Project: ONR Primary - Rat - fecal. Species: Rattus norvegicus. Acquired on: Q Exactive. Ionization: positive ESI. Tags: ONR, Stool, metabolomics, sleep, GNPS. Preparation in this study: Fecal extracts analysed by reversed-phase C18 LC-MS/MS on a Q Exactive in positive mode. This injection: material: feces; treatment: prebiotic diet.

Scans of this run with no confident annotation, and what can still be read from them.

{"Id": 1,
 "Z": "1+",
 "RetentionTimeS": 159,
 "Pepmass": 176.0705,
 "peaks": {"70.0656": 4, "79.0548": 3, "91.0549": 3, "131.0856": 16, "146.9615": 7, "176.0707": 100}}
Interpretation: Tentative composition C10H10NO2+.

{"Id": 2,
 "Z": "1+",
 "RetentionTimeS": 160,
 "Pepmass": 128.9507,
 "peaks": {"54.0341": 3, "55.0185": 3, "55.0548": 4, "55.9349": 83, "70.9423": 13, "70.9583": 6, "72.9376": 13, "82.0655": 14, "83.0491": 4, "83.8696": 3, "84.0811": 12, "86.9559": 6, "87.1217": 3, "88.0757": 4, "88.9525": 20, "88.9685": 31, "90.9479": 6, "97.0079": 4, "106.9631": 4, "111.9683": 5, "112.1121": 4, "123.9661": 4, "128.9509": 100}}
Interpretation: Reads as inorganic or metal-containing ion. Estimated probability 0.80.

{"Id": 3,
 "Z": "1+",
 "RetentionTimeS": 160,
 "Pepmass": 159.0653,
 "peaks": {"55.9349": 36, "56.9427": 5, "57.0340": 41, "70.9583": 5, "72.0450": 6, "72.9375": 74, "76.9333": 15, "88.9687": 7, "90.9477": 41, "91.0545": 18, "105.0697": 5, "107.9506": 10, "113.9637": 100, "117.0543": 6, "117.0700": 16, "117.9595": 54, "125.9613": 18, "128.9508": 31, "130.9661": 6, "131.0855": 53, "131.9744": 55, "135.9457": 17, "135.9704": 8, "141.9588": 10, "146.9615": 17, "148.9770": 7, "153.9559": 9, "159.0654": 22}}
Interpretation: Tentative composition C7H11O4+. A better scan would help confirm this. Some main peaks are unassigned, so the spectrum may be mixed.

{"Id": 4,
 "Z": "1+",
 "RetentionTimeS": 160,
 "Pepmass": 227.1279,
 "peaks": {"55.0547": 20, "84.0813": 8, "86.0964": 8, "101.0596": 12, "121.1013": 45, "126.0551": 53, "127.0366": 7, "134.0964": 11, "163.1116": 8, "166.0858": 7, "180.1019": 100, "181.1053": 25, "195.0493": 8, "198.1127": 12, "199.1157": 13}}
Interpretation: Tentative composition C12H19O4+. Another ion of the same compound would help confirm this.

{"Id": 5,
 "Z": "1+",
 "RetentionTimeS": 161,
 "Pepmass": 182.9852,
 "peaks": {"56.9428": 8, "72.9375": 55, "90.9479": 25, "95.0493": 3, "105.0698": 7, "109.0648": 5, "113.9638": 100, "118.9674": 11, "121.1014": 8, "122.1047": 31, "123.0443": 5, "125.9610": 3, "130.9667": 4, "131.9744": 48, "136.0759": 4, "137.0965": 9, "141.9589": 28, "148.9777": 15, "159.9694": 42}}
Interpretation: Reads as inorganic or metal-containing ion. Estimated probability 0.80.

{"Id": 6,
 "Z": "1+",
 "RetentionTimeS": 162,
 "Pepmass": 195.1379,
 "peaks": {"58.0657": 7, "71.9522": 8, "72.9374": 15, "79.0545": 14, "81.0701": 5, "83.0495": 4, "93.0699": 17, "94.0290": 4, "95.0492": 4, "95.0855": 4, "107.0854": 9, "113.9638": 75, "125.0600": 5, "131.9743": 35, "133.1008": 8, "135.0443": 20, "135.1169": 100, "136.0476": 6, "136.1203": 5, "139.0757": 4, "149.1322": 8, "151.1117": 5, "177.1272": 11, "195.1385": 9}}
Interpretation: Ion C12H19O2+, likely [M+H]+ of C12H18O2; structure open.

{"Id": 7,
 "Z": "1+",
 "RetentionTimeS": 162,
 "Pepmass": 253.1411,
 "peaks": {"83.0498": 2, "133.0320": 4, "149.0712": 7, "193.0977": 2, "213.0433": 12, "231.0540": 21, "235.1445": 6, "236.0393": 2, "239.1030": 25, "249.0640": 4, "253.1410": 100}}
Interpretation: The ion is C12H22NaO4+. Another ion of the same compound would help confirm this.

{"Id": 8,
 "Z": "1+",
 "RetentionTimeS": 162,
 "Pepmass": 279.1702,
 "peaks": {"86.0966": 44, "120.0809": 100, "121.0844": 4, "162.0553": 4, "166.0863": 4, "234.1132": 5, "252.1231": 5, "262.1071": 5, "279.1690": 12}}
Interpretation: Tentatively H-Phe-Leu-OH, CC(C)CC(NC(=O)C(N)Cc1ccccc1)C(=O)O or a related isomer (C15H22N2O3, [M+H]+). Estimated probability 0.54.
Annotated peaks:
- 86.0966 = C5H12N+
- 120.0809 = C8H10N+
- 166.0863 = C9H12NO2+
- 234.1132 = C13H16NO3+ (C2H7N lost)
- 279.1690 = C15H23N2O3+ (precursor)

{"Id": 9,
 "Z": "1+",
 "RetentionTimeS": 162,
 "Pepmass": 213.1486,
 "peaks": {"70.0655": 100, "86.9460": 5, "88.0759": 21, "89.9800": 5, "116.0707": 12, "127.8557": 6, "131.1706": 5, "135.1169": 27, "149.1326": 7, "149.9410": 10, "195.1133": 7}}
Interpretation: Low-mass fragments fit 149.1326 C11H17+, 135.1169 C10H15+.

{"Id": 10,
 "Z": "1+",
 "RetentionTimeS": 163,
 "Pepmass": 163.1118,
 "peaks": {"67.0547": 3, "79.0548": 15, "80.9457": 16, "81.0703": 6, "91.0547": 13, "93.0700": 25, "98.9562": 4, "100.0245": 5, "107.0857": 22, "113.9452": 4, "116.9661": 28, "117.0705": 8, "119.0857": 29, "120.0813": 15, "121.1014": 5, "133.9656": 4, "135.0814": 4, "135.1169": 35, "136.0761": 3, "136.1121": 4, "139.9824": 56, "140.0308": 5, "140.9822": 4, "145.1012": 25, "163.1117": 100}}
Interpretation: Precursor loses H2O to 145.1012, CO to 135.1169, C2H6O to 117.0705. Low-mass fragments fit 145.1012 C11H13+, 135.1169 C10H15+, 121.1014 C9H13+, 120.0813 C8H10N+, 119.0857 C9H11+, 117.0705 C9H9+, 107.0857 C8H11+, 93.0700 C7H9+, 91.0547 C7H7+, 81.0703 C6H9+, 79.0548 C6H7+, 67.0547 C5H7+.

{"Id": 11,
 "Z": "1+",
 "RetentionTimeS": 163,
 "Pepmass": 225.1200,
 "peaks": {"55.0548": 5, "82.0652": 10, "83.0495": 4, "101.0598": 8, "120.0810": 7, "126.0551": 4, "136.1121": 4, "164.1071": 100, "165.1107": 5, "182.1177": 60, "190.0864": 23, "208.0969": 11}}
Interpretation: Low-mass fragments fit 164.1071 C10H14NO+, 101.0598 C5H9O2+, 82.0652 C5H8N+.

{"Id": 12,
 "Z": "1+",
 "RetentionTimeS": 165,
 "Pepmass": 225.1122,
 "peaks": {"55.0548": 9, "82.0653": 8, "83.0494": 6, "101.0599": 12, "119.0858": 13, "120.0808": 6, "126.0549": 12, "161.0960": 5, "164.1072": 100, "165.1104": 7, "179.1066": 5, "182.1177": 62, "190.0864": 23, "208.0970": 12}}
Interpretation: Tentative composition C12H17O4+. Another ion of the same compound would help confirm this. Some main peaks are unassigned, so the spectrum may be mixed.

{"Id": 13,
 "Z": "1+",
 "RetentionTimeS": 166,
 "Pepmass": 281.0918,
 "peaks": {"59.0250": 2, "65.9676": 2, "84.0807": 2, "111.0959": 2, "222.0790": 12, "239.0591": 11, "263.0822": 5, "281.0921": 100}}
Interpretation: Ion C16H13N2O3+, likely [M+H]+ of C16H12N2O3; structure open. A better scan would help confirm this. Estimated probability 0.80.
Annotated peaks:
- 222.0790 = C14H10N2O+•
- 263.0822 = C16H11N2O2+ (H2O lost)
- 281.0921 = C16H13N2O3+ (precursor)

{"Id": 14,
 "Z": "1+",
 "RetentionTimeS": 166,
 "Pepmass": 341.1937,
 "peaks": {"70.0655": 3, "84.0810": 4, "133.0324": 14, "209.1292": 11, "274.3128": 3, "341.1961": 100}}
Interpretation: Low-mass fragments fit 84.0810 C5H10N+, 70.0655 C4H8N+.

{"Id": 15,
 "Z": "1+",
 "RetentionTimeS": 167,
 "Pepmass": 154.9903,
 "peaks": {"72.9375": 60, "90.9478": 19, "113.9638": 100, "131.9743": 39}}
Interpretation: Reads as inorganic or metal-containing ion. Estimated probability 0.80.
